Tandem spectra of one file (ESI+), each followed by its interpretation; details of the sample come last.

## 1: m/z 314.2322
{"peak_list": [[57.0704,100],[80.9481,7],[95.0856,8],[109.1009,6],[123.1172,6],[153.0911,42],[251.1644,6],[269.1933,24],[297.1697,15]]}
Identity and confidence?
Likely formula C17H28O4 ([M+NH4]+, ion C17H32NO4+). Retention 4.0 min.
Peak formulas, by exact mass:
- 57.0704 C4H9+
- 95.0856 C7H11+
- 109.1009 C8H13+
- 123.1172 C9H15+
- 153.0911 C9H13O2+
- 251.1644 C15H23O3+ loss of C2H9NO

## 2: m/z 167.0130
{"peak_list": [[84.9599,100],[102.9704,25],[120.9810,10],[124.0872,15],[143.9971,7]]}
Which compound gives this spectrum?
Likely inorganic or metal-containing ion. Retention 4.1 min.

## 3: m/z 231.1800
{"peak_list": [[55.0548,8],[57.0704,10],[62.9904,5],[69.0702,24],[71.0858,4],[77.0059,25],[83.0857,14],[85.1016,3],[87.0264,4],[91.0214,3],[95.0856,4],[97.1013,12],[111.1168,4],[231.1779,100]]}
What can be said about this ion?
Small ions: 85.1016 C6H13+, 71.0858 C5H11+, 69.0702 C5H9+, 57.0704 C4H9+, 55.0548 C4H7+. No confident formula. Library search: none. Retention 4.1 min.

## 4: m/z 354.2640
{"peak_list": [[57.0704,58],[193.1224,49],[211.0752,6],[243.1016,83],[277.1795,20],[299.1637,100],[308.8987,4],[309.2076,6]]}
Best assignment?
Likely formula C20H32O4 ([M+NH4]+, ion C20H36NO4+). Some main peaks are unassigned, so the spectrum may be mixed. Retention 4.3 min.

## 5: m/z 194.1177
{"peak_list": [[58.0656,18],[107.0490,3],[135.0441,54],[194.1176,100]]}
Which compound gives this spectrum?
Likely formula C11H16NO2 ([M]+, ion C11H16NO2+). Retention 4.3 min.
Possible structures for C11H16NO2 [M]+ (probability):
- (4-carboxyphenyl)methyl-trimethylazanium, C[N+](C)(C)Cc1ccc(C(=O)O)cc1 (0.57)
- (3-carboxyphenyl)methyl-trimethylazanium, C[N+](C)(C)Cc1cccc(C(=O)O)c1 (0.06)
- not listed (0.37)
Peak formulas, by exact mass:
- 58.0656 C3H8N+
- 107.0490 C7H7O+ loss of C4H9NO
- 135.0441 C8H7O2+ loss of C3H9N
- 194.1176 C11H16NO2+ precursor

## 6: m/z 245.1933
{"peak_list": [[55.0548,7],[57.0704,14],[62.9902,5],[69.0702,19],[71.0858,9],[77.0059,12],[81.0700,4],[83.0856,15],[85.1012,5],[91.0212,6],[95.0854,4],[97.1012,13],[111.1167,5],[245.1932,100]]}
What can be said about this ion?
Likely formula C14H28OS ([M+H]+, ion C14H29OS+). Retention 4.3 min.
Peak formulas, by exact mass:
- 55.0548 C4H7+
- 57.0704 C4H9+
- 62.9902 CH3OS+
- 69.0702 C5H9+
- 71.0858 C5H11+
- 77.0059 C2H5OS+
- 81.0700 C6H9+
- 83.0856 C6H11+
- 85.1012 C6H13+
- 91.0212 C3H7OS+
- 95.0854 C7H11+
- 97.1012 C7H13+
- 111.1167 C8H15+
- 245.1932 C14H29OS+ precursor

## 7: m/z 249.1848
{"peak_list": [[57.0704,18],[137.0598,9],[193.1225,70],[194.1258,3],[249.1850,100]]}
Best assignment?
[M+H]+ of C16H24O2, probably 3',5'-Bis(tert-butyl)-4'-hydroxyacetophenone, CC(=O)c1cc(C(C)(C)C)c(O)c(C(C)(C)C)c1. Retention 4.4 min.
Possible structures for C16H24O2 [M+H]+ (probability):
- 3',5'-Bis(tert-butyl)-4'-hydroxyacetophenone, CC(=O)c1cc(C(C)(C)C)c(O)c(C(C)(C)C)c1 (0.76)
- 1-(3,5-ditert-butyl-2-hydroxyphenyl)ethanone, CC(=O)c1cc(C(C)(C)C)cc(C(C)(C)C)c1O (0.03)
- 7-tert-butyl-2,2,8-trimethyl-3,4-dihydrochromen-6-ol, Cc1c2c(cc(O)c1C(C)(C)C)CCC(C)(C)O2 (0.03)
- not listed (0.18)
Peak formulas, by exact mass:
- 57.0704 C4H9+ (piece *C(C)(C)C)
- 137.0598 C8H9O2+
- 193.1225 C12H17O2+ (piece *c1cc(C(C)=O)cc(C(C)(C)C)c1O)
- 249.1850 C16H25O2+ precursor

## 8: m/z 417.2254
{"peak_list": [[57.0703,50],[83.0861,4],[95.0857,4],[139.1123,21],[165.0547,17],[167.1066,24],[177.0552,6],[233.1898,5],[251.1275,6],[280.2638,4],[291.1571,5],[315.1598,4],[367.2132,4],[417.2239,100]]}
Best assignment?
Tentative composition C22H34NaO6+. This ion alone may not settle the call. Retention 4.4 min.
Peak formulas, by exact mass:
- 57.0703 C4H9+
- 83.0861 C6H11+
- 95.0857 C7H11+
- 139.1123 C9H15O+
- 165.0547 C9H9O3+
- 167.1066 C10H15O2+
- 177.0552 C10H9O3+
- 233.1898 C16H25O+
- 251.1275 C14H19O4+
- 291.1571 C15H24NaO4+
- 315.1598 C19H23O4+
- 367.2132 C20H31O6+ loss of C2H3Na
- 417.2239 C22H34NaO6+ precursor

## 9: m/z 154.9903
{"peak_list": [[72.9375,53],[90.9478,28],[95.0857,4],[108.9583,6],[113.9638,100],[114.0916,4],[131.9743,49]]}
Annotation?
Likely inorganic or metal-containing ion. Retention 4.5 min.

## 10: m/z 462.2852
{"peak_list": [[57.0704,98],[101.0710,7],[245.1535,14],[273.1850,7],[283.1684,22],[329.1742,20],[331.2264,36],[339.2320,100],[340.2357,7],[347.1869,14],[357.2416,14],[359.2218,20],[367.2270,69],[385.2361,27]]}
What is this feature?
Likely formula C26H36O6 ([M+NH4]+, ion C26H40NO6+). Likely class: Steroids and steroid derivatives. Retention 4.5 min.
Possible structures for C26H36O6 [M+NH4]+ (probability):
- Bufotalin, CC(=O)OC1CC2(O)C3CCC4CC(O)CCC4(C)C3CCC2(C)C1c1ccc(=O)oc1 (0.23)
- not listed (0.77)
Peak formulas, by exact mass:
- 57.0704 C4H9+
- 245.1535 C16H21O2+
- 273.1850 C18H25O2+
- 283.1684 C19H23O2+
- 329.1742 C20H25O4+
- 331.2264 C21H31O3+
- 339.2320 C23H31O2+
- 347.1869 C20H27O5+
- 357.2416 C23H33O3+
- 359.2218 C22H31O4+
- 367.2270 C24H31O3+ loss of C2H9NO3
- 385.2361 C24H33O4+ loss of C2H7NO2

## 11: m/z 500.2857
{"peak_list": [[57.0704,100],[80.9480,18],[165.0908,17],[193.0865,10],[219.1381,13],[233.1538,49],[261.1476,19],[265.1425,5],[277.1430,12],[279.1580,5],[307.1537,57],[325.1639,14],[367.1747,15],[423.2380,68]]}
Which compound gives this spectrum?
Tentative composition C25H42NO9+. Retention 4.6 min.
Peak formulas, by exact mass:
- 57.0704 C4H9+
- 165.0908 C10H13O2+
- 193.0865 C11H13O3+
- 219.1381 C14H19O2+
- 233.1538 C15H21O2+
- 261.1476 C16H21O3+
- 265.1425 C15H21O4+
- 277.1430 C16H21O4+
- 279.1580 C16H23O4+
- 307.1537 C17H23O5+
- 325.1639 C17H25O6+
- 367.1747 C19H27O7+
- 423.2380 C23H35O7+ loss of C2H7NO2

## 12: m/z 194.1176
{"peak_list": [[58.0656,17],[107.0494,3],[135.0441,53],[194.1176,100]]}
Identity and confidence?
Likely formula C11H16NO2 ([M]+, ion C11H16NO2+). Retention 4.8 min.
Possible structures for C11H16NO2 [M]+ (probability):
- (4-carboxyphenyl)methyl-trimethylazanium, C[N+](C)(C)Cc1ccc(C(=O)O)cc1 (0.57)
- (3-carboxyphenyl)methyl-trimethylazanium, C[N+](C)(C)Cc1cccc(C(=O)O)c1 (0.06)
- not listed (0.37)
Peak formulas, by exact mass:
- 58.0656 C3H8N+
- 107.0494 C7H7O+ loss of C4H9NO
- 135.0441 C8H7O2+ loss of C3H9N
- 194.1176 C11H16NO2+ precursor

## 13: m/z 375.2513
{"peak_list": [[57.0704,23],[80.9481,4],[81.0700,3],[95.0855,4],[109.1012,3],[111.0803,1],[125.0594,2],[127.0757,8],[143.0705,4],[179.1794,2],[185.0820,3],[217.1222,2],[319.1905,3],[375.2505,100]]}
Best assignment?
Tentative composition C21H36NaO4+. A better scan would help confirm this. Retention 4.8 min.
Possible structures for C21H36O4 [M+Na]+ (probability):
- ethyl 5-tetradecoxyfuran-2-carboxylate, CCCCCCCCCCCCCCOc1ccc(C(=O)OCC)o1 (0.17)
- not listed (0.83)
Peak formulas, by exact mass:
- 57.0704 C4H9+
- 81.0700 C6H9+
- 95.0855 C7H11+
- 109.1012 C8H13+
- 111.0803 C7H11O+
- 125.0594 C7H9O2+
- 127.0757 C7H11O2+
- 143.0705 C7H11O3+
- 179.1794 C13H23+
- 185.0820 C9H13O4+
- 375.2505 C21H36NaO4+ precursor

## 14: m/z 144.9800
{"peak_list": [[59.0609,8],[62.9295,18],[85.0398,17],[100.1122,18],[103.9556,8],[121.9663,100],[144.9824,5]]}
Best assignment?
No confident formula. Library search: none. Retention 4.9 min.

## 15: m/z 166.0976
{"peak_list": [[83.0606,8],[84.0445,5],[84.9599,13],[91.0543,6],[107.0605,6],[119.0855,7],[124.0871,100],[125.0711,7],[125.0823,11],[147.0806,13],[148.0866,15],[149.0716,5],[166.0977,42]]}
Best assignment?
Likely formula C8H11N3O ([M+H]+, ion C8H12N3O+). Retention 5.0 min.
Possible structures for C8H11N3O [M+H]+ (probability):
- N-(2,4-diaminophenyl)acetamide, CC(=O)Nc1ccc(N)cc1N (0.08)
- CC(=O)Nc1cnc(C)nc1C (in silico) (0.05)
- N-(2,5-dimethylpyrimidin-4-yl)acetamide, CC(=O)Nc1nc(C)ncc1C (in silico) (0.03)
- not listed (0.84)
Peak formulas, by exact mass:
- 83.0606 C4H7N2+ loss of C4H5NO
- 84.0445 C4H6NO+ loss of C4H6N2
- 91.0543 C7H7+ loss of CH5N3O
- 107.0605 C6H7N2+ loss of C2H5NO
- 124.0871 C6H10N3+ loss of C2H2O
- 125.0711 C6H9N2O+ loss of C2H3N
- 148.0866 C8H10N3+ loss of H2O
- 149.0716 C8H9N2O+ loss of NH3
- 166.0977 C8H12N3O+ precursor

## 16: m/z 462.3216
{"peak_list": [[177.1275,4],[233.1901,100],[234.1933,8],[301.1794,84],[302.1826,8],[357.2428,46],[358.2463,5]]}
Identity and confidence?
Tentative composition C27H44NO5+. Retention 5.0 min.
Peak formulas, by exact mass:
- 177.1275 C12H17O+
- 233.1901 C16H25O+
- 301.1794 C19H25O3+
- 357.2428 C23H33O3+

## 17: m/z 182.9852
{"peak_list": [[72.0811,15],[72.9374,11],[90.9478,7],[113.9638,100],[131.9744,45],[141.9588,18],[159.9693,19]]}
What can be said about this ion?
Likely inorganic or metal-containing ion. Retention 5.0 min.

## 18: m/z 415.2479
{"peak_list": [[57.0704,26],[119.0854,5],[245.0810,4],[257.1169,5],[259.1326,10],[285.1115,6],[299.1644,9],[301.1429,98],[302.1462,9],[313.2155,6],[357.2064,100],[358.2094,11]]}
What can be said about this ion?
Tentative composition C25H35O5+. Retention 5.1 min.
Peak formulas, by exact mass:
- 57.0704 C4H9+
- 119.0854 C9H11+
- 245.0810 C14H13O4+
- 257.1169 C16H17O3+
- 259.1326 C16H19O3+
- 285.1115 C17H17O4+
- 299.1644 C19H23O3+
- 301.1429 C18H21O4+
- 313.2155 C21H29O2+
- 357.2064 C22H29O4+ loss of C3H6O

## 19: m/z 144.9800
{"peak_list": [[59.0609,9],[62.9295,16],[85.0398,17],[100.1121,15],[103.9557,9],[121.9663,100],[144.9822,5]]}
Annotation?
Likely inorganic or metal-containing ion. A better scan would help confirm this. Retention 5.1 min.

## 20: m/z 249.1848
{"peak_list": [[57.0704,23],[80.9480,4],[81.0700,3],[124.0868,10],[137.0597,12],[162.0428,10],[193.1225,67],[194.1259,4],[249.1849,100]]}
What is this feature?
[M+H]+ of C16H24O2, probably 3',5'-Bis(tert-butyl)-4'-hydroxyacetophenone, CC(=O)c1cc(C(C)(C)C)c(O)c(C(C)(C)C)c1. Retention 5.1 min.
Possible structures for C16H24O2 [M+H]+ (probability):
- 3',5'-Bis(tert-butyl)-4'-hydroxyacetophenone, CC(=O)c1cc(C(C)(C)C)c(O)c(C(C)(C)C)c1 (0.70)
- methyl 3,5-ditert-butylbenzoate, COC(=O)c1cc(C(C)(C)C)cc(C(C)(C)C)c1 (0.06)
- 3,5-ditert-butyl-2-methoxybenzaldehyde, COc1c(C=O)cc(C(C)(C)C)cc1C(C)(C)C (0.04)
- not listed (0.20)
Peak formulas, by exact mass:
- 57.0704 C4H9+ (piece *C(C)(C)C)
- 81.0700 C6H9+
- 137.0597 C8H9O2+
- 193.1225 C12H17O2+ (piece *c1cc(C(C)=O)cc(C(C)(C)C)c1O)
- 249.1849 C16H25O2+ precursor

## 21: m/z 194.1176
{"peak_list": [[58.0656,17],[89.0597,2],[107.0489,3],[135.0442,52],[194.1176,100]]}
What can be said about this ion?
Likely formula C11H16NO2 ([M]+, ion C11H16NO2+). Retention 5.2 min.
Possible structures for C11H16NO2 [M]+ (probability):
- (4-carboxyphenyl)methyl-trimethylazanium, C[N+](C)(C)Cc1ccc(C(=O)O)cc1 (0.57)
- (3-carboxyphenyl)methyl-trimethylazanium, C[N+](C)(C)Cc1cccc(C(=O)O)c1 (0.06)
- not listed (0.37)
Peak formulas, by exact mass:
- 58.0656 C3H8N+
- 107.0489 C7H7O+ loss of C4H9NO
- 135.0442 C8H7O2+ loss of C3H9N
- 194.1176 C11H16NO2+ precursor

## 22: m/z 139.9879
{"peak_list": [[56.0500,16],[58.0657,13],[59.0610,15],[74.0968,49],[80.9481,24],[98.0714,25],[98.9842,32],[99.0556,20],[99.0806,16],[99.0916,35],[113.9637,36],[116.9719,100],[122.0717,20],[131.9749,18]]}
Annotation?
Likely inorganic or metal-containing ion. A better scan would help confirm this. Retention 5.2 min.

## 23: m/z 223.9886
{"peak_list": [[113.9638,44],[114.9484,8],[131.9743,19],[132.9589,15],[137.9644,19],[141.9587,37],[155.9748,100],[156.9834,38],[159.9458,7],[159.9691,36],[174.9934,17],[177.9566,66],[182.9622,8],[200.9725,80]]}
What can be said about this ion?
Likely inorganic or metal-containing ion. Retention 5.2 min.

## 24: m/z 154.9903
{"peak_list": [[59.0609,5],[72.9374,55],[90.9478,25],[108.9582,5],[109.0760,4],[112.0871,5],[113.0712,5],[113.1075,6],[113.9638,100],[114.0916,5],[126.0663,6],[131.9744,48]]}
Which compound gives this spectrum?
Likely inorganic or metal-containing ion. Retention 5.2 min.

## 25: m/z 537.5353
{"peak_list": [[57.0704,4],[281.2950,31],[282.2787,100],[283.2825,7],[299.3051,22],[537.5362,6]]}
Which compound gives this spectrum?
Tentatively N-[2-(hexadecanoylamino)ethyl]hexadecanamide, CCCCCCCCCCCCCCCC(=O)NCCNC(=O)CCCCCCCCCCCCCCC or a related isomer (C34H68N2O2, [M+H]+). Retention 5.3 min.
Possible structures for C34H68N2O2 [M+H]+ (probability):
- N-[2-(hexadecanoylamino)ethyl]hexadecanamide, CCCCCCCCCCCCCCCC(=O)NCCNC(=O)CCCCCCCCCCCCCCC (0.68)
- not listed (0.32)
Peak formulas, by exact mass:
- 57.0704 C4H9+
- 281.2950 C18H37N2+
- 282.2787 C18H36NO+
- 299.3051 C18H39N2O+
- 537.5362 C34H69N2O2+ precursor

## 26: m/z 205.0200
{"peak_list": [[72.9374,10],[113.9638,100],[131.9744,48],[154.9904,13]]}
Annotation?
Likely inorganic or metal-containing ion. Retention 5.3 min.

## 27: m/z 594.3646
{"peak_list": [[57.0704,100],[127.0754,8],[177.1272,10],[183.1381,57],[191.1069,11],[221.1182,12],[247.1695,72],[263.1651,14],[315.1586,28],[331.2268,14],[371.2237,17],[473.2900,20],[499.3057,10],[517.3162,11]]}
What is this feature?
Likely formula C32H48O9 ([M+NH4]+, ion C32H52NO9+). Retention 5.3 min.
Peak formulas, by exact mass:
- 57.0704 C4H9+
- 127.0754 C7H11O2+
- 177.1272 C12H17O+
- 183.1381 C11H19O2+
- 191.1069 C12H15O2+
- 221.1182 C13H17O3+
- 247.1695 C16H23O2+
- 263.1651 C16H23O3+
- 315.1586 C19H23O4+
- 331.2268 C21H31O3+
- 371.2237 C23H31O4+
- 473.2900 C28H41O6+
- 499.3057 C30H43O6+ loss of C2H9NO3
- 517.3162 C30H45O7+ loss of C2H7NO2

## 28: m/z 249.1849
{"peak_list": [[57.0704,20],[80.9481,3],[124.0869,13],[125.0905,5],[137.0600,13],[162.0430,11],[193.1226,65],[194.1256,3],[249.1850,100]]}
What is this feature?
[M+H]+ of C16H24O2, probably 3',5'-Bis(tert-butyl)-4'-hydroxyacetophenone, CC(=O)c1cc(C(C)(C)C)c(O)c(C(C)(C)C)c1. Retention 5.3 min.
Possible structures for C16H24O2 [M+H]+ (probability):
- 3',5'-Bis(tert-butyl)-4'-hydroxyacetophenone, CC(=O)c1cc(C(C)(C)C)c(O)c(C(C)(C)C)c1 (0.71)
- methyl 3,5-ditert-butylbenzoate, COC(=O)c1cc(C(C)(C)C)cc(C(C)(C)C)c1 (0.06)
- 3,5-ditert-butyl-2-methoxybenzaldehyde, COc1c(C=O)cc(C(C)(C)C)cc1C(C)(C)C (0.04)
- not listed (0.19)
Peak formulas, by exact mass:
- 57.0704 C4H9+ (piece *C(C)(C)C)
- 137.0600 C8H9O2+
- 193.1226 C12H17O2+ (piece *c1cc(C(C)=O)cc(C(C)(C)C)c1O)
- 249.1850 C16H25O2+ precursor

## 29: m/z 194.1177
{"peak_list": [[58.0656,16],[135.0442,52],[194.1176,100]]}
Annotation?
Likely formula C11H16NO2 ([M]+, ion C11H16NO2+). Retention 5.3 min.
Possible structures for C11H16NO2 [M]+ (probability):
- (4-carboxyphenyl)methyl-trimethylazanium, C[N+](C)(C)Cc1ccc(C(=O)O)cc1 (0.57)
- (3-carboxyphenyl)methyl-trimethylazanium, C[N+](C)(C)Cc1cccc(C(=O)O)c1 (0.06)
- not listed (0.37)
Peak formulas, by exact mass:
- 58.0656 C3H8N+
- 135.0442 C8H7O2+ loss of C3H9N
- 194.1176 C11H16NO2+ precursor

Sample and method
Source given for the study: environmental samples
Mass spectrometer: Q Exactive
Preparation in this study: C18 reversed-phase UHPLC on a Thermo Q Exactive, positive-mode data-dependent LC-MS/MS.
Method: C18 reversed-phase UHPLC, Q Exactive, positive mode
Title: EMP 500 Metabolomics
